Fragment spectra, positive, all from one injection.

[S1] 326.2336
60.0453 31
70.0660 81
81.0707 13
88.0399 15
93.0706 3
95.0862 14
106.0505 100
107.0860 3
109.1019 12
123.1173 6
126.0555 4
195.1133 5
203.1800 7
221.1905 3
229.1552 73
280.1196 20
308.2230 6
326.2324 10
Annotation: Ion C18H32NO4+, likely [M+H]+ of C18H31NO4; structure open. RT 672 s.
Peaks:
  m/z 326.2324 precursor
  m/z 308.2230 C18H30NO3+ (loss of H2O)
  m/z 203.1800 C15H23+
  m/z 123.1173 C9H15+
  m/z 109.1019 C8H13+
  m/z 106.0505 C3H8NO3+
  m/z 95.0862 C7H11+
  m/z 88.0399 C3H6NO2+
  m/z 81.0707 C6H9+
  m/z 70.0660 C4H8N+
  m/z 60.0453 C2H6NO+

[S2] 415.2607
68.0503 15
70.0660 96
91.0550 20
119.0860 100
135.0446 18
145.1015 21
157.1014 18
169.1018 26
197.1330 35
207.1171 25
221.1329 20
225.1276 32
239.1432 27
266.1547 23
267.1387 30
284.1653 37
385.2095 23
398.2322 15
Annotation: Fragments with one fitting formula: 169.1018 C13H13+, 157.1014 C12H13+, 145.1015 C11H13+, 119.0860 C9H11+, 91.0550 C7H7+. Possible markers: 91.0550 (benzyl or tropylium). RT 677 s.

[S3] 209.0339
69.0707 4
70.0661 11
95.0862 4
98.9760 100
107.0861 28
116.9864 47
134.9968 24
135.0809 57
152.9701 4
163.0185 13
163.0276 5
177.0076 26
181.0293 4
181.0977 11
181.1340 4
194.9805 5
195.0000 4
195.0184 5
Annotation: Likely calcium adduct ion: CaC6H12NO3Na+. RT 674 s.

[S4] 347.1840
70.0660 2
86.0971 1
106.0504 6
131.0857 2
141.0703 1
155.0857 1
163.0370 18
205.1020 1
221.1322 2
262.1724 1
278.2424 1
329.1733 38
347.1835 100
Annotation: Tentative composition C18H28NaO5+. A better scan would help confirm this. RT 669 s.
Peaks:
  m/z 347.1835 precursor
  m/z 329.1733 C18H26NaO4+ (loss of H2O)
  m/z 163.0370 C7H8NaO3+
  m/z 131.0857 C10H11+

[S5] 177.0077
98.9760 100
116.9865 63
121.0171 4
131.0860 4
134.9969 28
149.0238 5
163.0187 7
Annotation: Likely calcium adduct ion: CaC4H9O5+. RT 665 s.

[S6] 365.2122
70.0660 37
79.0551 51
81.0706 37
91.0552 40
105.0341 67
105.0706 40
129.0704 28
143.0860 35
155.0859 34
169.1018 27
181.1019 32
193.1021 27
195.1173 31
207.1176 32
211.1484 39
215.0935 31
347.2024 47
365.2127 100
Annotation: Losses from the precursor: H2O to 347.2024. Fragments with one fitting formula: 169.1018 C13H13+, 155.0859 C12H11+, 143.0860 C11H11+, 129.0704 C10H9+, 105.0706 C8H9+, 81.0706 C6H9+. RT 666 s.

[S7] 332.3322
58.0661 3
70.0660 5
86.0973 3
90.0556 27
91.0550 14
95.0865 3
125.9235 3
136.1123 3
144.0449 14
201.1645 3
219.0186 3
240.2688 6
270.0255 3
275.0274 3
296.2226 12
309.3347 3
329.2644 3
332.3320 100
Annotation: Tentative composition C23H42N+. RT 665 s.

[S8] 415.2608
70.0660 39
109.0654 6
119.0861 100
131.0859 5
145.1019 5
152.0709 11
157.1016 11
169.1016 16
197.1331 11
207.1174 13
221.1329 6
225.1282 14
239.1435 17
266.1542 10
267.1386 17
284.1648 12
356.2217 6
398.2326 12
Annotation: Fragments with one fitting formula: 169.1016 C13H13+, 157.1016 C12H13+, 152.0709 C8H10NO2+, 145.1019 C11H13+, 119.0861 C9H11+, 109.0654 C7H9O+. RT 656 s.

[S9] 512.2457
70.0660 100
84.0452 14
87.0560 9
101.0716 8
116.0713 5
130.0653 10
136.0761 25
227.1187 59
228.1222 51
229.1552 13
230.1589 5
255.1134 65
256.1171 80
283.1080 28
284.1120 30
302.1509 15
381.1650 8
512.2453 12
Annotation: Fragments with one fitting formula: 136.0761 C8H10NO+, 130.0653 C9H8N+, 101.0716 C4H9N2O+, 87.0560 C3H7N2O+, 84.0452 C4H6NO+. Possible markers: 136.0761 (tyrosine immonium). RT 665 s.

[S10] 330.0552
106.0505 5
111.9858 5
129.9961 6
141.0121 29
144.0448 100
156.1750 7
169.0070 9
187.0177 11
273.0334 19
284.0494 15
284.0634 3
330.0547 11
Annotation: [M+H]+ of C15H11N3O4S, probably Indolokine A3, O=C(O)CNC(=O)c1csc(C(=O)c2c[nH]c3ccccc23)n1. RT 672 s.
Structure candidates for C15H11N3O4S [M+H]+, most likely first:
  78% Indolokine A3, O=C(O)CNC(=O)c1csc(C(=O)c2c[nH]c3ccccc23)n1
  22% not listed
Peaks:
  m/z 330.0547 precursor
  m/z 284.0494 C14H10N3O2S+ (loss of CH2O2)
  m/z 273.0334 C13H9N2O3S+ (loss of C2H3NO)
  m/z 169.0070 C6H5N2O2S+
  m/z 144.0448 C9H6NO+ (*C(=O)c1c[nH]c2ccccc12)
  m/z 141.0121 C5H5N2OS+
  m/z 129.9961 C4H4NO2S+
  m/z 111.9858 C4H2NOS+

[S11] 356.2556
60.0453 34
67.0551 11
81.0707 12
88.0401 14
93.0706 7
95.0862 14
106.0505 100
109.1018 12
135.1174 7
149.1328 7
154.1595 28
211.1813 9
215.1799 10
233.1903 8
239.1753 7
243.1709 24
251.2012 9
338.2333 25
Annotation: Ion C18H34N3O4+, likely [M+H]+ of C18H33N3O4; structure open. Likely class: Carboxylic acids and derivatives. A better scan would help confirm this. RT 670 s.
Peaks:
  m/z 251.2012 C16H27O2+
  m/z 243.1709 C12H23N2O3+
  m/z 233.1903 C16H25O+
  m/z 215.1799 C16H23+
  m/z 211.1813 C12H23N2O+
  m/z 154.1595 C10H20N+
  m/z 149.1328 C11H17+
  m/z 135.1174 C10H15+
  m/z 109.1018 C8H13+
  m/z 106.0505 C3H8NO3+
  m/z 95.0862 C7H11+
  m/z 93.0706 C7H9+
  m/z 88.0401 C3H6NO2+
  m/z 81.0707 C6H9+
  m/z 67.0551 C5H7+
  m/z 60.0453 C2H6NO+

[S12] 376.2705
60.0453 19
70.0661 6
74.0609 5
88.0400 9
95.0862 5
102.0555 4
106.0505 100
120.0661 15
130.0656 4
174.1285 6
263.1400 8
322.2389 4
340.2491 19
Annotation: Tentative composition C19H38NO6+. This spectrum alone may not be enough to confirm it. RT 675 s.
Peaks:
  m/z 340.2491 C19H34NO4+ (loss of 2 H2O)
  m/z 174.1285 C12H16N+
  m/z 120.0661 C4H10NO3+
  m/z 106.0505 C3H8NO3+
  m/z 95.0862 C7H11+
  m/z 88.0400 C3H6NO2+
  m/z 74.0609 C3H8NO+
  m/z 70.0661 C4H8N+
  m/z 60.0453 C2H6NO+

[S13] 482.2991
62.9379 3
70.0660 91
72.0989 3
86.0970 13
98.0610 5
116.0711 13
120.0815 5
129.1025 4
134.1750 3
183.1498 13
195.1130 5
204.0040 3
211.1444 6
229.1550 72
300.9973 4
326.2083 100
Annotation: Ion C23H40N5O6+, likely [M+H]+ of C23H39N5O6; structure open. A better scan would help confirm this. RT 661 s.
Peaks:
  m/z 326.2083 C16H28N3O4+
  m/z 229.1550 C11H21N2O3+
  m/z 211.1444 C11H19N2O2+
  m/z 195.1130 C10H15N2O2+
  m/z 183.1498 C10H19N2O+
  m/z 120.0815 C8H10N+
  m/z 116.0711 C5H10NO2+
  m/z 98.0610 C5H8NO+
  m/z 86.0970 C5H12N+
  m/z 70.0660 C4H8N+

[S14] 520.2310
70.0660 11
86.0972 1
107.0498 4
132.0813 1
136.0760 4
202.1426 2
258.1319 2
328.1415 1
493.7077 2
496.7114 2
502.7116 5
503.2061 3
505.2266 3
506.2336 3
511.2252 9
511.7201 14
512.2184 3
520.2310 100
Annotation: Losses from the precursor: NH3 to 503.2061. Fragments with one fitting formula: 136.0760 C8H10NO+, 132.0813 C9H10N+, 107.0498 C7H7O+, 86.0972 C5H12N+. Possible markers: 136.0760 (tyrosine immonium). RT 664 s.

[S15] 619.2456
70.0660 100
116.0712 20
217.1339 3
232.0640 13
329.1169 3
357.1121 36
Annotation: Ion C29H39N4O9S+, likely [M+H]+ of C29H38N4O9S; structure open. RT 658 s.
Peaks:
  m/z 357.1121 C15H21N2O6S+
  m/z 116.0712 C5H10NO2+
  m/z 70.0660 C4H8N+

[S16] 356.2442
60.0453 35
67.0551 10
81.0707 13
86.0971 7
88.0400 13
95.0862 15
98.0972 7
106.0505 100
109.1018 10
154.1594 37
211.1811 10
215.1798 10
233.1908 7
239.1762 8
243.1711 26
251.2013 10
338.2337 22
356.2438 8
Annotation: Ion C19H34NO5+, likely [M+H]+ of C19H33NO5; structure open. RT 672 s.
Peaks:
  m/z 356.2438 precursor
  m/z 338.2337 C19H32NO4+ (loss of H2O)
  m/z 251.2013 C16H27O2+
  m/z 233.1908 C16H25O+
  m/z 215.1798 C16H23+
  m/z 154.1594 C10H20N+
  m/z 109.1018 C8H13+
  m/z 106.0505 C3H8NO3+
  m/z 98.0972 C6H12N+
  m/z 95.0862 C7H11+
  m/z 88.0400 C3H6NO2+
  m/z 86.0971 C5H12N+
  m/z 81.0707 C6H9+
  m/z 67.0551 C5H7+
  m/z 60.0453 C2H6NO+

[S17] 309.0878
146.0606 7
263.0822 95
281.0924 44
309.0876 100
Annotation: [M+H]+ of C17H12N2O4, probably Flazin, O=C(O)c1cc2c([nH]c3ccccc32)c(-c2ccc(CO)o2)n1. RT 667 s.
Structure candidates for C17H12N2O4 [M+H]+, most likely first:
  76% Flazin, O=C(O)c1cc2c([nH]c3ccccc32)c(-c2ccc(CO)o2)n1
  24% not listed
Peaks:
  m/z 309.0876 precursor
  m/z 281.0924 C16H13N2O3+ (loss of CO)
  m/z 263.0822 C16H11N2O2+ (loss of CH2O2)
  m/z 146.0606 C9H8NO+

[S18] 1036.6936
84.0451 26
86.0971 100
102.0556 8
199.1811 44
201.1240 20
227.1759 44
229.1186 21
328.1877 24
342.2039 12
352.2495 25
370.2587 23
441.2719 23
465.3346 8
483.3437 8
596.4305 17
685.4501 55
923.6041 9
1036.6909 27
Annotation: Ion C53H94N7O13+, likely [M+H]+ of C53H93N7O13; structure open. Likely class: Peptidomimetics. RT 665 s.
Structure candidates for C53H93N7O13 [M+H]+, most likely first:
  30% Surfactin C, CC(C)CCCCCCCCCC1CC(O)=NC(CCC(=O)O)C(O)=NC(CC(C)C)C(O)=NC(CC(C)C)C(O)=NC(C(C)C)C(O)=NC(CC(=O)O)C(O)=NC(CC(C)C)C(O)=NC(CC(C)C)C(=O)O1
  15% CCCCCCCCCCCCC1CC(=O)NC(CCC(=O)O)C(=O)NC(CC(C)C)C(=O)NC(CC(C)C)C(=O)NC(C(C)C)C(=O)NC(CC(=O)O)C(=O)NC(CC(C)C)C(=O)NC(CC(C)C)C(=O)O1
  7% CC(C)CCCCCCCCCCC1OC(=O)C(CC(C)C)NC(=O)C(CC(C)C)NC(=O)C(CC(=O)O)NC(=O)C(C(C)C)NC(=O)C(CC(C)C)NC(=O)C(CC(C)C)NC(=O)C(CCC(=O)O)NC1=O
  6% CCC(C)CCCCCCCCC1CC(O)=NC(CCC(=O)O)C(O)=NC(CC(C)C)C(O)=NC(CC(C)C)C(O)=NC(C(C)C)C(O)=NC(CC(=O)O)C(O)=NC(CC(C)C)C(O)=NC(CC(C)C)C(=O)O1
  5% CCC(C)CCCCCCCCC1CC(=O)NC(CCC(=O)O)C(=O)NC(CC(C)C)C(=O)NC(CC(C)C)C(=O)NC(C(C)C)C(=O)NC(CC(=O)O)C(=O)NC(CC(C)C)C(=O)NC(C(C)CC)C(=O)O1
  37% not listed
Peaks:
  m/z 1036.6909 precursor
  m/z 352.2495 C20H34NO4+
  m/z 342.2039 C16H28N3O5+
  m/z 328.1877 C15H26N3O5+
  m/z 229.1186 C10H17N2O4+
  m/z 227.1759 C12H23N2O2+
  m/z 201.1240 C9H17N2O3+
  m/z 199.1811 C11H23N2O+
  m/z 102.0556 C4H8NO2+
  m/z 86.0971 C5H12N+
  m/z 84.0451 C4H6NO+

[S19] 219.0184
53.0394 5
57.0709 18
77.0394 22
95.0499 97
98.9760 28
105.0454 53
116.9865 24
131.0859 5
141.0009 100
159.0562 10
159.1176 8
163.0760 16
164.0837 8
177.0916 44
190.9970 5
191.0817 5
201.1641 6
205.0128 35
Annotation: Fragments with one fitting formula: 105.0454 C6H5N2+. RT 656 s.

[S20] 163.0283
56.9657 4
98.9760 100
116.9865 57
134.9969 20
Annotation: Reads as inorganic or metal-containing ion. RT 674 s.

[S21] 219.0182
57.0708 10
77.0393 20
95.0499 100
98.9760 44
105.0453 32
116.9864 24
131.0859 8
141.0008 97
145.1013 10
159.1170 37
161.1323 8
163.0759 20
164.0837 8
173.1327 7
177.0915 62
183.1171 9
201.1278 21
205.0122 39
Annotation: Fragments with one fitting formula: 105.0453 C6H5N2+. RT 676 s.

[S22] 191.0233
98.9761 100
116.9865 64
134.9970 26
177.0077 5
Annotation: Likely calcium adduct ion: CaC5H11O5+. RT 664 s.

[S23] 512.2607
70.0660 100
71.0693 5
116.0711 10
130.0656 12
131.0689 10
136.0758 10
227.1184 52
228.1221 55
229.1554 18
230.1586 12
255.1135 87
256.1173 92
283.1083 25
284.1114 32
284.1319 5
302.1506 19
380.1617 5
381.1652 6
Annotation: Fragments with one fitting formula: 136.0758 C8H10NO+, 130.0656 C9H8N+, 116.0711 C5H10NO2+. RT 667 s.

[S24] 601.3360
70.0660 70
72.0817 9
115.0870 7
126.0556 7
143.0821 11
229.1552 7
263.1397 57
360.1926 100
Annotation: Tentative composition C30H45N6O7+. RT 666 s.
Peaks:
  m/z 360.1926 C19H26N3O4+
  m/z 263.1397 C14H19N2O3+
  m/z 229.1552 C11H21N2O3+
  m/z 143.0821 C6H11N2O2+
  m/z 126.0556 C6H8NO2+
  m/z 115.0870 C5H11N2O+
  m/z 72.0817 C4H10N+
  m/z 70.0660 C4H8N+

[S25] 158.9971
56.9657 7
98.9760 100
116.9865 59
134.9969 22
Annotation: Reads as inorganic or metal-containing ion. RT 660 s.

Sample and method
Sample origin: Bacillus amyloliquefaciens
MS platform: Q Exactive
Preparation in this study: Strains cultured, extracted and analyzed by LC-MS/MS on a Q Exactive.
Sample metadata: strain: GZYCT-4
Title: Tiny Earth JGI strains Batch 1
